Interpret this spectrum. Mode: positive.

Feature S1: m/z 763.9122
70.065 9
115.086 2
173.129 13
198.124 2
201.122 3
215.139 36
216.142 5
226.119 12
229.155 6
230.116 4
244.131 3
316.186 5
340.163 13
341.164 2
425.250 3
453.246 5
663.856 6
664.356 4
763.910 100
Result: Low-mass fragments fit 115.086 C5H11N2O+, 70.065 C4H8N+. Commonly read as 70.065 (proline immonium), though other structures fit. Elutes at 6.0 min.

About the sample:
Source: Burkholderia
MS platform: impact
Extract: solid-phase extraction
Time: 24 h
Strain: Burkholderia cenocepacia J2315
Medium: LB
Project: Burkholderia trimethoprim LB
